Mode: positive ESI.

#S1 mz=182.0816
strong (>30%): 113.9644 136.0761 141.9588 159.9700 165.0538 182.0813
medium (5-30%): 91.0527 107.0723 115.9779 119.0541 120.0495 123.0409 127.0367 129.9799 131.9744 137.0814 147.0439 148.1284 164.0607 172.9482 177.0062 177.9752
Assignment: C9H11NO3, seen as [M+H]+; assigned to Tyrosine, NC(Cc1ccc(O)cc1)C(=O)O. Observed at 0.5 min.

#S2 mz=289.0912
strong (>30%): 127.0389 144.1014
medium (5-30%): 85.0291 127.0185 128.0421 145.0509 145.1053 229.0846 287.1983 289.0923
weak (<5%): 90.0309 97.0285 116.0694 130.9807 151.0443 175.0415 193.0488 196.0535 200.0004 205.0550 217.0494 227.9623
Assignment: Best ion formula, uncertain: C12H17O8+. Observed at 0.4 min.

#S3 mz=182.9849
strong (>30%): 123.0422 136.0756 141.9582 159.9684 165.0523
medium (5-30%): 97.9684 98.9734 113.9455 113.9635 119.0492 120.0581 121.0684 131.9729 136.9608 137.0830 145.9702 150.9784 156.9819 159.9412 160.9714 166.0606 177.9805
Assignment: Reads as inorganic or metal-containing ion. Confidence 0.80. Observed at 0.4 min.

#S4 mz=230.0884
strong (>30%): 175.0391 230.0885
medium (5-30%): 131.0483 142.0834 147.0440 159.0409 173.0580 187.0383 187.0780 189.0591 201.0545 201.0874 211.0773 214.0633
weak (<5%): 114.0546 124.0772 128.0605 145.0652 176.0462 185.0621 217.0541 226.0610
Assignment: Best ion formula, uncertain: C14H13O3+. The selected precursor is its M+1 isotope peak. Confidence 0.65. Observed at 0.5 min.

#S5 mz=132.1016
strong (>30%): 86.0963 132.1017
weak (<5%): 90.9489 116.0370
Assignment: Likely formula C6H13NO2 ([M+H]+, ion C6H14NO2+). Likely class: Carboxylic acids and derivatives. Confidence 0.86. Observed at 0.4 min.
Chance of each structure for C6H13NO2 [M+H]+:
- Isoleucine, CCC(C)C(N)C(=O)O (0.30)
- Leucine, CC(C)CC(N)C(=O)O (0.05)
- not listed (0.65)
Peaks:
- m/z 132.1017 C6H14NO2+ (precursor)
- m/z 86.0963 C5H12N+

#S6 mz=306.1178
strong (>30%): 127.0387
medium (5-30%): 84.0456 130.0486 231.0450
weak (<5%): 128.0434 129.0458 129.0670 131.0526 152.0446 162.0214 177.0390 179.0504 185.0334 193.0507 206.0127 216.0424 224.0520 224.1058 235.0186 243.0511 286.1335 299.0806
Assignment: Best ion formula, uncertain: C12H20NO8+. Another ion of the same compound would help confirm this. Confidence 0.73. Observed at 0.4 min.
Peaks:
- m/z 127.0387 C6H7O3+

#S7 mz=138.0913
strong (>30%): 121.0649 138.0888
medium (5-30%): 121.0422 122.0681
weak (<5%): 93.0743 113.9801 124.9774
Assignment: Composition C8H12NO+; not identified further. A better scan would help confirm this. Confidence 0.97. Observed at 0.5 min.
Peaks:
- m/z 121.0649 C8H9O+

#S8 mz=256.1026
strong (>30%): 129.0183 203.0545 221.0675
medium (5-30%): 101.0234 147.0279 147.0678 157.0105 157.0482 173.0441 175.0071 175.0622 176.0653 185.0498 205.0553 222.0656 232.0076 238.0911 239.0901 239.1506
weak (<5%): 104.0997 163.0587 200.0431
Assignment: Best ion formula, uncertain: C8H18NO8+. A better scan would help confirm this. Confidence 0.85. Observed at 0.3 min.
Peaks:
- m/z 238.0911 C8H16NO7+
- m/z 203.0545 C8H11O6+
- m/z 173.0441 C7H9O5+
- m/z 147.0279 C5H7O5+
- m/z 129.0183 C5H5O4+
- m/z 101.0234 C4H5O3+

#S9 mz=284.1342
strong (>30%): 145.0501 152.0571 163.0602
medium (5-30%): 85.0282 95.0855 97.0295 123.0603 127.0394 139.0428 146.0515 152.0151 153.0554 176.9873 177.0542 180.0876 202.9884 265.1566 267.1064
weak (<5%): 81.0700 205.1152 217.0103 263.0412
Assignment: Best ion formula, uncertain: C10H22NO8+. Another ion of the same compound would help confirm this. Confidence 0.70. Observed at 0.6 min.
Peaks:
- m/z 267.1064 C10H19O8+
- m/z 163.0602 C6H11O5+
- m/z 153.0554 C8H9O3+
- m/z 145.0501 C6H9O4+
- m/z 127.0394 C6H7O3+
- m/z 95.0855 C7H11+
- m/z 85.0282 C4H5O2+
- m/z 81.0700 C6H9+

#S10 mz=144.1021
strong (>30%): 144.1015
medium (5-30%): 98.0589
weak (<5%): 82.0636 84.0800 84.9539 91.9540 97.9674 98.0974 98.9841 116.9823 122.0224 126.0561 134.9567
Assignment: Best ion formula, uncertain: C7H14NO2+. Observed at 0.6 min.

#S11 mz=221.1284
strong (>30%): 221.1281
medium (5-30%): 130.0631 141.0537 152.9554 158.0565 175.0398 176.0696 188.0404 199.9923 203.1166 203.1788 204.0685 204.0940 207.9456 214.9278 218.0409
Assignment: Best ion formula, uncertain: C12H17N2O2+. Observed at 0.6 min.

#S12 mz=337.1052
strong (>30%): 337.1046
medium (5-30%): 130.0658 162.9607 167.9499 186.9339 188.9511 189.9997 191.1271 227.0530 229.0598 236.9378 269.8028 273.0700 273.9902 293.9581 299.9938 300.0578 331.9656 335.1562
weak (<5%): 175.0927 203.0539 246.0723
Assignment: Best ion formula, uncertain: C16H21N2O2S2+. A better scan would help confirm this. Observed at 0.5 min.

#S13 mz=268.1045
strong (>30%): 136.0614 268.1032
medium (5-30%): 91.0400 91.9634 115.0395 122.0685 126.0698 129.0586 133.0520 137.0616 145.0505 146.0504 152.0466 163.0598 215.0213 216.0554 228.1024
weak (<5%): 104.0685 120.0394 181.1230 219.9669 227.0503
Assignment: [M+H]+ of C10H13N5O4; a weak lead is Adenosine, Nc1ncnc2c1ncn2C1OC(CO)C(O)C1O or something close to it. Confidence 0.56. Observed at 0.5 min.
Chance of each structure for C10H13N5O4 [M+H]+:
- Adenosine, Nc1ncnc2c1ncn2C1OC(CO)C(O)C1O (0.26)
- 2-(hydroxymethyl)-5-(2-imino-1H-purin-9-yl)oxolane-3,4-diol, N=c1nc2c(c[nH]1)ncn2C1OC(CO)C(O)C1O (0.06)
- not listed (0.68)
Peaks:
- m/z 268.1032 C10H14N5O4+ (precursor)
- m/z 145.0505 C7H5N4+
- m/z 136.0614 C5H6N5+
- m/z 115.0395 C5H7O3+

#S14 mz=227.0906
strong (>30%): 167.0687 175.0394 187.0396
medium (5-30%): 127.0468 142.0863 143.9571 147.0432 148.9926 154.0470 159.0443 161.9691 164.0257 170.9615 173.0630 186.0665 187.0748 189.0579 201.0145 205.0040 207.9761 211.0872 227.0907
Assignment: Best ion formula, uncertain: C11H15O5+. A better scan would help confirm this. Some main peaks are unassigned, so the spectrum may be mixed. Observed at 0.5 min.

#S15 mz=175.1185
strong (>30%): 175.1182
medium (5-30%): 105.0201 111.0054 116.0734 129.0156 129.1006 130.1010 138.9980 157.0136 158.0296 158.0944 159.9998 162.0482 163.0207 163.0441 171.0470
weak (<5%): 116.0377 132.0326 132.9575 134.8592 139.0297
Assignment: Composition C6H15N4O2+; not identified further. A better scan would help confirm this. Observed at 0.4 min.

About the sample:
Sample origin: Citrus sinensis
MS platform: maXis 4G
Preparation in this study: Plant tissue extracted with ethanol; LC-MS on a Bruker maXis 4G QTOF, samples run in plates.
This injection: material: Budwood; health: Sick; hlb disease rating: 4; genotype: rootstock: 897 (Cleo x Flying Dragon Trifoliate); strain: Ruby Red
Title: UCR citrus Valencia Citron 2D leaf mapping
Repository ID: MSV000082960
